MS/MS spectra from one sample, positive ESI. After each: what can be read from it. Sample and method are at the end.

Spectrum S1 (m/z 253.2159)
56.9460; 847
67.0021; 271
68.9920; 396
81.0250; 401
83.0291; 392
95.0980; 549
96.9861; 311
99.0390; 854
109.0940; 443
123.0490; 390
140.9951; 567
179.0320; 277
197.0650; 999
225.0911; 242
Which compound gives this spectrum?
Unknown. Observed at 39.2 min.

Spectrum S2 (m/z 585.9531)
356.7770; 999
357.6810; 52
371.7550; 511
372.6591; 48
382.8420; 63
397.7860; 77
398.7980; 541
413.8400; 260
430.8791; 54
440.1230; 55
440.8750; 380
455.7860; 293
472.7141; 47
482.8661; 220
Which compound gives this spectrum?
Likely inorganic or metal-containing ion. Estimated probability 0.65. Observed at 39.1 min.

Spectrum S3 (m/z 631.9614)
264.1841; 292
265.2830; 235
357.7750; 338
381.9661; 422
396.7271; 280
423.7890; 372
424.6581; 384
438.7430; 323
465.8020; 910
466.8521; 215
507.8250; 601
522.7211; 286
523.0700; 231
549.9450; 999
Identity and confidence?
Likely inorganic or metal-containing ion. Estimated probability 0.65. Observed at 39.2 min.

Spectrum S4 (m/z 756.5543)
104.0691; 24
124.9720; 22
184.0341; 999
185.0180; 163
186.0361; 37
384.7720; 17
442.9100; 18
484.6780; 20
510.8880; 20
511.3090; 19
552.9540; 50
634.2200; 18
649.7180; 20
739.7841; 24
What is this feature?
Ion formula probably C40H80NNaO8P+. This ion alone may not settle the call. Estimated probability 0.63. Observed at 39.2 min.

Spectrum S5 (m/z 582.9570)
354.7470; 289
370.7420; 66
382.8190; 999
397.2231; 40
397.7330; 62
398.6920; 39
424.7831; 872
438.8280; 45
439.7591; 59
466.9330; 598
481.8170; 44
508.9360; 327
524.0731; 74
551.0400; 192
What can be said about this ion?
Likely inorganic or metal-containing ion. Estimated probability 0.65. Observed at 39.2 min.

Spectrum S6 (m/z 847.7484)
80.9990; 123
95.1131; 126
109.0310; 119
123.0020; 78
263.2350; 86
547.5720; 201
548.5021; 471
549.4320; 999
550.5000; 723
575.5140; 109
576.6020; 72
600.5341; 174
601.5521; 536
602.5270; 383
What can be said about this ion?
Ion formula probably C52H99N2O6+. This ion alone may not settle the call. Observed at 39.2 min.

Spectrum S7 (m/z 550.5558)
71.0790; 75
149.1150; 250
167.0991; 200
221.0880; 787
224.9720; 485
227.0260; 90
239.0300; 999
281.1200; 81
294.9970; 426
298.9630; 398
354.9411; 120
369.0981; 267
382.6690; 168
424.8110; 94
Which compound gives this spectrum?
Ion formula probably C36H72NO2+. This ion alone may not settle the call. Much of the strong signal is not assigned to this ion. Observed at 39.1 min.

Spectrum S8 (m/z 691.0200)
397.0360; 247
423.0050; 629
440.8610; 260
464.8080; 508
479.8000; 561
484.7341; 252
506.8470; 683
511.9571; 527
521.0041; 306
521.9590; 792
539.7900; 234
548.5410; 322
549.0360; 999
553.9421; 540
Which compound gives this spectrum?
Likely inorganic or metal-containing ion. Estimated probability 0.65. Observed at 39.2 min.

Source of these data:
Organism: Homo sapiens
Instrument: Orbitrap Eclipse
Study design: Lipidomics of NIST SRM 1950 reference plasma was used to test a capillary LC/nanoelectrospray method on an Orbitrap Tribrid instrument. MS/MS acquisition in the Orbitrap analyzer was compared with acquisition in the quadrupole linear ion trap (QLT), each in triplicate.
Method: MS/MS in quadrupole linear ion trap
Material: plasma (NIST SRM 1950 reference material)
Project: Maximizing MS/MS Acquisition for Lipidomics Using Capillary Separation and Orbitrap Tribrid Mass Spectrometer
